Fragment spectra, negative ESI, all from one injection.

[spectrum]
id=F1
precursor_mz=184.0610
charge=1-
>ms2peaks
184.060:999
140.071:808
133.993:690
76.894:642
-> Ion C8H10NO4-, likely [M-H]- of C8H11NO4; structure open. It comes off at 1.6 min. Collision energy 57.

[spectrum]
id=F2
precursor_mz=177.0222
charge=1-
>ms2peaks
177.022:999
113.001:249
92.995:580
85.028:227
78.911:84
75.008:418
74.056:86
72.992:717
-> Tentatively 2,3-dihydroxy-5-methylthio-4-pentenoic acid, CSC=CC(O)C(O)C(=O)O (C6H10O4S, [M-H]-). It comes off at 1.6 min. Collision energy 57.
Structure candidates for C6H10O4S [M-H]-, most likely first: 62% 2,3-dihydroxy-5-methylthio-4-pentenoic acid, CSC=CC(O)C(O)C(=O)O; 38% something else
Fragment ions: 72.992 C2HO3-; 75.008 C2H3O3-; 85.028 C4H5O2-; 177.022 C6H9O4S- (precursor)

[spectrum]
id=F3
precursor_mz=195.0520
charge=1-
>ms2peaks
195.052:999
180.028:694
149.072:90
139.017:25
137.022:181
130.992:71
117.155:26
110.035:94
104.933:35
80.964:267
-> Ion C7H7N4O3-, likely [M-H]- of C7H8N4O3; structure open. This scan alone may not settle the call. It comes off at 1.6 min. Collision energy 57.
Structure candidates for C7H8N4O3 [M-H]-, most likely first: 36% 1,7-dimethyluric acid, Cn1c(=O)[nH]c2[nH]c(=O)n(C)c2c1=O; 6% 6,8-dihydroxy-3,7-dimethylpurin-2-one, Cn1c(=O)[nH]c(=O)c2c1[nH]c(=O)n2C; 5% 3-hydroxy-1,8-dimethyl-7H-purine-2,6-dione, Cc1nc2c([nH]1)c(=O)n(C)c(=O)n2O; 3% 1,9-dimethyluric acid, Cn1c(=O)[nH]c2c([nH]c(=O)n2C)c1=O; 50% something else
Fragment ions: 110.035 C4H4N3O-; 195.052 C7H7N4O3- (precursor)

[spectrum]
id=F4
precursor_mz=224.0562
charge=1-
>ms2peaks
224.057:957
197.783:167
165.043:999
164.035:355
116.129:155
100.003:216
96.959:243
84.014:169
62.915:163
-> Tentative composition C10H10NO5-. It comes off at 1.6 min. Collision energy 57.
Fragment ions: 100.003 C3H2NO3-; 164.035 C8H6NO3-; 224.057 C10H10NO5- (precursor)

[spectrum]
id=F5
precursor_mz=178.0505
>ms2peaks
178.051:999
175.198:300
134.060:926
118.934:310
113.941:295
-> Ion C9H8NO3-, likely [M-H]- of C9H9NO3; structure open. It comes off at 1.6 min. Collision energy 57.
Structure candidates for C9H9NO3 [M-H]-, most likely first: 27% 4-Acetamidobenzoic acid, CC(=O)Nc1ccc(C(=O)O)cc1; 3% Hippuric acid, O=C(O)CNC(=O)c1ccccc1; 70% something else
Fragment ions: 134.060 C8H8NO-; 178.051 C9H8NO3- (precursor)

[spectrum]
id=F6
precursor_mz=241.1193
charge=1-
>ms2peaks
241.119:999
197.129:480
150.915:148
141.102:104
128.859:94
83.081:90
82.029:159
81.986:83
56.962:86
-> Ion C11H17N2O4-, likely [M-H]- of C11H18N2O4; structure open. This scan alone may not settle the call. It comes off at 1.6 min. Collision energy 57.
Fragment ions: 82.029 C4H4NO-; 141.102 C7H13N2O-; 197.129 C10H17N2O2-; 241.119 C11H17N2O4- (precursor)

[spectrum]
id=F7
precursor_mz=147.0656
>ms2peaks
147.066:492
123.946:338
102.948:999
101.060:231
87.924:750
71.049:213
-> Composition C6H11O4-; not identified further. Much of the strong signal is not assigned to this ion. The spectrum may be mixed. It comes off at 1.6 min. Collision energy 57.

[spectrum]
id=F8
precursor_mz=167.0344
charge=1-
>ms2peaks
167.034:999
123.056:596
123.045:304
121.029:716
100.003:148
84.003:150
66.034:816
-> Tentative composition C8H7O4-. It comes off at 1.5 min. Collision energy 57.

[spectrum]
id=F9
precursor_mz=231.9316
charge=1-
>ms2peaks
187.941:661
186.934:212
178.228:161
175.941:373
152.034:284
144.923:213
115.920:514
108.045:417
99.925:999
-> Reads as inorganic or metal-containing ion. It comes off at 1.5 min. Collision energy 57.

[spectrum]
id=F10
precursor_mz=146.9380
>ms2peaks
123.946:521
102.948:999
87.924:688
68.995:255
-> Reads as iron adduct ion (FeC2H3O4-). It comes off at 1.5 min. Collision energy 57.

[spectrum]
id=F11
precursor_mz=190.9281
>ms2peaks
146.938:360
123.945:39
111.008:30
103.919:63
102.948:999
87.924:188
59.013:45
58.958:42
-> Reads as inorganic or metal-containing ion. It comes off at 1.6 min. Collision energy 57.

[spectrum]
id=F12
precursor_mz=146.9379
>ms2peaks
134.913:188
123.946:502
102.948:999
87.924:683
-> Reads as iron adduct ion (FeC2H3O4-). It comes off at 1.6 min. Collision energy 57.

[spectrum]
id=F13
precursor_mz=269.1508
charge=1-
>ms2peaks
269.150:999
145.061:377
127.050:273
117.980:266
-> Ion C13H21N2O4-, likely [M-H]- of C13H22N2O4; structure open. Class: Carboxylic acids and derivatives. This scan alone may not settle the call. It comes off at 1.6 min. Collision energy 57.
Fragment ions: 127.050 C5H7N2O2-; 145.061 C5H9N2O3-; 269.150 C13H21N2O4- (precursor)

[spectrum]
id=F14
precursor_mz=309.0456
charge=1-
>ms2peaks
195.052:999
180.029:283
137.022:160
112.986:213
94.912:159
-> Composition C9H8F3N4O5-; not identified further. This ion alone may not settle the call. It comes off at 1.6 min. Collision energy 57.

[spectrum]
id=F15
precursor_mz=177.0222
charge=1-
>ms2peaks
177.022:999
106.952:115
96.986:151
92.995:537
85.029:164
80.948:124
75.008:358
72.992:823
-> Tentatively 2,3-dihydroxy-5-methylthio-4-pentenoic acid, CSC=CC(O)C(O)C(=O)O (C6H10O4S, [M-H]-). It comes off at 1.6 min. Collision energy 57.
Structure candidates for C6H10O4S [M-H]-, most likely first: 61% 2,3-dihydroxy-5-methylthio-4-pentenoic acid, CSC=CC(O)C(O)C(=O)O; 39% something else
Fragment ions: 72.992 C2HO3-; 75.008 C2H3O3-; 85.029 C4H5O2-; 177.022 C6H9O4S- (precursor)

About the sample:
Instrument: Thermo Q Exactive HF hybrid Orbitrap
Medium: Brain Heart Infusion
Material: bacterial growth medium
Run type: medium control
Sample: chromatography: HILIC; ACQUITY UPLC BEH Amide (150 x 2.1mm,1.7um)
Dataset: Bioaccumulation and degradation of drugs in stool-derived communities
